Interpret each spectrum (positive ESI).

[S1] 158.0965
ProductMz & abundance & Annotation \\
57.0706 & 7 &  \\
102.0919 & 61 &  \\
112.0219 & 9 &  \\
113.0298 & 7 &  \\
130.0653 & 155 & C9H8N+ (loss of C2H4) \\
134.9727 & 15 &  \\
139.9823 & 9 &  \\
158.0966 & 1000 & C11H12N+ (precursor) \\
Assignment: Best ion formula, uncertain: C11H12N+. Confidence 0.86. Retention 1.8 min.

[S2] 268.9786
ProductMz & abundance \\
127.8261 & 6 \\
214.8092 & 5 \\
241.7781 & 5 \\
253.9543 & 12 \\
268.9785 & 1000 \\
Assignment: Reads as inorganic or metal-containing ion. Confidence 0.65. Retention 2.3 min.

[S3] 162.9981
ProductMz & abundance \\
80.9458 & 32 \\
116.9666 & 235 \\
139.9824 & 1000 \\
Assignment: Reads as inorganic or metal-containing ion. Confidence 0.80. Retention 2.0 min.

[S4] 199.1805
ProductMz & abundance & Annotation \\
74.0971 & 888 & C4H12N+ (loss of C7H11NO) \\
99.0447 & 103 &  \\
100.0763 & 366 & C5H10NO+ (loss of C6H13N) \\
101.1079 & 811 & C5H13N2+ (loss of C6H10O) \\
143.0857 & 91 &  \\
171.0803 & 93 &  \\
171.1168 & 120 &  \\
175.9844 & 112 &  \\
176.0011 & 84 &  \\
199.1805 & 1000 & C11H23N2O+ (precursor) \\
Assignment: C11H23N2O+; most likely C11H22N2O as [M+H]+. No structure assigned. Confidence 0.83. Retention 2.0 min.
Chance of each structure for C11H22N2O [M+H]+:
- 3-cyclohexyl-1,1-diethylurea, CCN(CC)C(=O)NC1CCCCC1: 45%
- other: 55%

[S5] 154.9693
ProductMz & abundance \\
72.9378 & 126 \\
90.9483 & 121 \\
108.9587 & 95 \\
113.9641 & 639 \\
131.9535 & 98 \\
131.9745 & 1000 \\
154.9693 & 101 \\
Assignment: Reads as inorganic or metal-containing ion. Confidence 0.80. Retention 1.8 min.

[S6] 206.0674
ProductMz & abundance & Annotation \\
63.9882 & 6 &  \\
66.0292 & 7 &  \\
136.9921 & 7 &  \\
140.9330 & 6 &  \\
161.0459 & 8 & C7H5N4O+ (loss of CH3NO) \\
163.0613 & 31 & C7H7N4O+ (loss of HNCO) \\
178.0721 & 10 & C7H8N5O+ (loss of CO) \\
188.0565 & 24 & C8H6N5O+ (loss of H2O) \\
206.0673 & 1000 & C8H8N5O2+ (precursor) \\
Assignment: Best ion formula, uncertain: C8H8N5O2+. Confidence 0.55. Retention 2.8 min.

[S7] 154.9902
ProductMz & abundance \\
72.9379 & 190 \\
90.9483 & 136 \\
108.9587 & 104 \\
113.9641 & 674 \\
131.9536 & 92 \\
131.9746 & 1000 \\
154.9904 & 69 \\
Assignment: Reads as inorganic or metal-containing ion. Confidence 0.80. Retention 2.0 min.

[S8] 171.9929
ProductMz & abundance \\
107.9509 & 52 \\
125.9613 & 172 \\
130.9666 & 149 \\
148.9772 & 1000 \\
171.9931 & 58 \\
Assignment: Reads as inorganic or metal-containing ion. Confidence 0.80. Retention 2.7 min.

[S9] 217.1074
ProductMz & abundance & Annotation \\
83.0498 & 76 & C5H7O+ (loss of C5H10O4) \\
83.0863 & 63 & C6H11+ (loss of C4H6O5) \\
111.0444 & 127 & C6H7O2+ (loss of C4H10O3) \\
127.0755 & 56 & C7H11O2+ (loss of C3H6O3) \\
129.0549 & 136 & C6H9O3+ (loss of C4H8O2) \\
155.0704 & 839 & C8H11O3+ (loss of C2H6O2) \\
173.0814 & 99 & C8H13O4+ (loss of C2H4O) \\
193.9474 & 179 &  \\
199.1812 & 51 &  \\
217.1067 & 1000 & C10H17O5+ (precursor) \\
Assignment: C10H17O5+; most likely C10H16O5 as [M+H]+. No structure assigned. Confidence 0.83. Retention 2.5 min.
Chance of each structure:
- Lactone G (AA-DEG), O=C1CCCCC(=O)OCCOCCO1 as [M+H]+: 30%
- bis(2-hydroxyethyl) hexanedioate, O=C(CCCCC(=O)OCCO)OCCO as [M+H-H2O]+: 20%
- other: 50%

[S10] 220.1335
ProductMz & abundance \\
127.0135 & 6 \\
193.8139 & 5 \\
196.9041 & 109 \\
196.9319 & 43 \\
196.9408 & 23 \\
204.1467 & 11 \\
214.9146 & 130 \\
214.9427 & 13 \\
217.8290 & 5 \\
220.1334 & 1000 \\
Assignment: Composition C13H18NO2+; not identified further. This scan alone may not settle the call. Retention 3.1 min.

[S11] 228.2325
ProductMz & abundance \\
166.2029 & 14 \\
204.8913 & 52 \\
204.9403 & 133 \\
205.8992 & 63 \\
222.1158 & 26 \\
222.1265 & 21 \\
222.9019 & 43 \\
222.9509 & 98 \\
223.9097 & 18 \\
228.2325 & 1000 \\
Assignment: Reads as inorganic or metal-containing ion. Confidence 0.80. Retention 2.4 min.

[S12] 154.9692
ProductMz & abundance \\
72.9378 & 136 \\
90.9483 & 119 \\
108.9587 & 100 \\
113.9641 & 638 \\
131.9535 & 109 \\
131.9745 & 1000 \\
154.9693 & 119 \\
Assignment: Reads as inorganic or metal-containing ion. Confidence 0.80. Retention 3.4 min.

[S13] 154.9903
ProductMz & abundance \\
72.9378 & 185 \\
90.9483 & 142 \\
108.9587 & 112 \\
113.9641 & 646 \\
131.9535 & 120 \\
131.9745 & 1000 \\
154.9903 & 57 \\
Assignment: Reads as inorganic or metal-containing ion. Confidence 0.80. Retention 3.0 min.

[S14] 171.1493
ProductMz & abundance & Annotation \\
72.0431 & 16 &  \\
72.0451 & 132 & C3H6NO+ (loss of C6H13N) \\
83.0861 & 40 & C6H11+ (loss of C3H8N2O) \\
89.0715 & 299 & C3H9N2O+ (loss of C6H10) \\
143.0856 & 39 &  \\
146.9617 & 19 &  \\
147.9451 & 19 &  \\
148.9773 & 87 &  \\
156.0934 & 24 &  \\
171.1493 & 1000 & C9H19N2O+ (precursor) \\
Assignment: Tentatively 3-Cyclohexyl-1,1-dimethylurea, CN(C)C(=O)NC1CCCCC1 (C9H18N2O, [M+H]+). Confidence 0.54. Retention 3.0 min.
Chance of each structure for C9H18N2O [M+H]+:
- 3-Cyclohexyl-1,1-dimethylurea, CN(C)C(=O)NC1CCCCC1: 54%
- other: 46%

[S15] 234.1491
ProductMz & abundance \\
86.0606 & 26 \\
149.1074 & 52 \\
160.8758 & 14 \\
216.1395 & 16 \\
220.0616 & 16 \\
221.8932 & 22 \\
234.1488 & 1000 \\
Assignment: Best ion formula, uncertain: C14H20NO2+. Retention 2.3 min.

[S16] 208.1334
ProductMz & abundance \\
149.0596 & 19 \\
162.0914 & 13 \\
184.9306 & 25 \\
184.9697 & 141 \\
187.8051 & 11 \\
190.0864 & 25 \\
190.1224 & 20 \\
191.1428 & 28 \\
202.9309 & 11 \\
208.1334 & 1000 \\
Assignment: Composition C12H18NO2+; not identified further. This scan alone may not settle the call. Retention 2.3 min.

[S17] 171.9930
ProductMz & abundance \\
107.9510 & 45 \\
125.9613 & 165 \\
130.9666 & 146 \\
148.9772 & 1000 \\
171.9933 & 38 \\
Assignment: Reads as inorganic or metal-containing ion. Confidence 0.80. Retention 2.2 min.

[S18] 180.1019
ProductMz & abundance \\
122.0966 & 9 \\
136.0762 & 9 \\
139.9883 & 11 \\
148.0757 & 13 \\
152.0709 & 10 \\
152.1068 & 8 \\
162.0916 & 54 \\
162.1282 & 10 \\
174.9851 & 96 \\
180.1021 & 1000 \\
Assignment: C10H14NO2+; most likely C10H13NO2 as [M+H]+. No structure assigned. Retention 2.1 min.

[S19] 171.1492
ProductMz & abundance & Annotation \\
72.0452 & 86 & C3H6NO+ (loss of C6H13N) \\
83.0860 & 19 & C6H11+ (loss of C3H8N2O) \\
89.0716 & 174 & C3H9N2O+ (loss of C6H10) \\
125.9613 & 16 &  \\
130.9665 & 13 &  \\
143.0856 & 25 &  \\
146.9614 & 28 &  \\
148.9773 & 69 &  \\
156.0934 & 28 &  \\
171.1493 & 1000 & C9H19N2O+ (precursor) \\
Assignment: Tentatively 3-Cyclohexyl-1,1-dimethylurea, CN(C)C(=O)NC1CCCCC1 (C9H18N2O, [M+H]+). Confidence 0.56. Retention 2.0 min.
Chance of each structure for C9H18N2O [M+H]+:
- 3-Cyclohexyl-1,1-dimethylurea, CN(C)C(=O)NC1CCCCC1: 56%
- other: 44%

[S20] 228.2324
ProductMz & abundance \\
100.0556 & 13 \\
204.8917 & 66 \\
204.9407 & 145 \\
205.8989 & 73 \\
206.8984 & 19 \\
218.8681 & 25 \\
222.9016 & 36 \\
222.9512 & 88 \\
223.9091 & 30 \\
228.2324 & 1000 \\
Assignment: Reads as inorganic or metal-containing ion. Confidence 0.80. Retention 2.0 min.

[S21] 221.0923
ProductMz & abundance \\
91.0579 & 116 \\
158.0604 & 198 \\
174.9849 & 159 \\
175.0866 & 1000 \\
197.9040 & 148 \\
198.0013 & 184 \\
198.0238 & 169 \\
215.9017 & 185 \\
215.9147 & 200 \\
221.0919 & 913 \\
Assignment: C11H13N2O3+; most likely C11H12N2O3 as [M+H]+. No structure assigned. Retention 1.7 min.

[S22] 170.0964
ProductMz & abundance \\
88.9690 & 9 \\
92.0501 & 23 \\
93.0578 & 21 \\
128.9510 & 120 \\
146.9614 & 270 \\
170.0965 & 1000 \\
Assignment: Best ion formula, uncertain: C12H12N+. Retention 2.1 min.

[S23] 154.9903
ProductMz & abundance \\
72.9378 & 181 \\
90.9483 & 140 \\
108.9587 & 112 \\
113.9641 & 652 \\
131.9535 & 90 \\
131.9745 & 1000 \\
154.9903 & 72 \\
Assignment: Reads as inorganic or metal-containing ion. Confidence 0.80. Retention 1.6 min.

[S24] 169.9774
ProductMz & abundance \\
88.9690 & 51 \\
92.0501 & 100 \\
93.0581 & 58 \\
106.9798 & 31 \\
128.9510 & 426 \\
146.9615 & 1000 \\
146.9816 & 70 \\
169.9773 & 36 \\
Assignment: Reads as inorganic or metal-containing ion. Confidence 0.80. Retention 2.6 min.

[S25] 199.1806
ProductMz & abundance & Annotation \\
60.9786 & 60 &  \\
69.0397 & 57 &  \\
72.0451 & 64 & C3H6NO+ (loss of C8H17N) \\
74.0971 & 788 & C4H12N+ (loss of C7H11NO) \\
100.0762 & 368 & C5H10NO+ (loss of C6H13N) \\
143.0859 & 56 &  \\
167.9385 & 54 &  \\
171.0806 & 80 &  \\
175.9848 & 73 &  \\
199.1806 & 1000 & C11H23N2O+ (precursor) \\
Assignment: C11H23N2O+; most likely C11H22N2O as [M+H]+. No structure assigned. This scan alone may not settle the call. Confidence 0.85. Retention 3.2 min.
Chance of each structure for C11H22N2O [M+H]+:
- 3-cyclohexyl-1,1-diethylurea, CCN(CC)C(=O)NC1CCCCC1: 19%
- other: 81%

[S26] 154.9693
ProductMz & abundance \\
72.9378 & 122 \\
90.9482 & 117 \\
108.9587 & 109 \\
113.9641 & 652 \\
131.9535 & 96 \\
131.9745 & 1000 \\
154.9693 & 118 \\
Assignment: Reads as inorganic or metal-containing ion. Confidence 0.80. Retention 2.6 min.

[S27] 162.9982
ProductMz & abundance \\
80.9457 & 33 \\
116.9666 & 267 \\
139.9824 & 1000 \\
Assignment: Reads as inorganic or metal-containing ion. Confidence 0.80. Retention 3.0 min.

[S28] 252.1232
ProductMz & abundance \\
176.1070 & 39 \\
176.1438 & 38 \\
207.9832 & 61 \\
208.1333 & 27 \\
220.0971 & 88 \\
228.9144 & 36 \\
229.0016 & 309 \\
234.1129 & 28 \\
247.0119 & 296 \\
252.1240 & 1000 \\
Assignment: Composition C13H18NO4+; not identified further. This scan alone may not settle the call. Retention 1.7 min.

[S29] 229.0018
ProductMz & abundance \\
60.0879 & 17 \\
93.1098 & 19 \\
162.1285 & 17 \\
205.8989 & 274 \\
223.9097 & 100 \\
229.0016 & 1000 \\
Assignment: Reads as inorganic or metal-containing ion. Confidence 0.65. Retention 2.3 min.

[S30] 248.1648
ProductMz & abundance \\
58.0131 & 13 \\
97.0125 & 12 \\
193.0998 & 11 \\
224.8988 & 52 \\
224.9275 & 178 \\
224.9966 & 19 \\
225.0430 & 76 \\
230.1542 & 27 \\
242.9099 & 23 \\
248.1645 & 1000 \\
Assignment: Best ion formula, uncertain: C15H22NO2+. Another ion of the same compound would help confirm this. Retention 3.0 min.

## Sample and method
Listed for the study as a whole: Synechococcus, environmental samples
Instrument: Orbitrap QExactive HF
Preparation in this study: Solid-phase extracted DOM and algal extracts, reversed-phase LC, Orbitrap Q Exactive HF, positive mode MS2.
Sample metadata: material: algal extract
Title: DOM Interlab-LCMS 2021 - lab15
Repository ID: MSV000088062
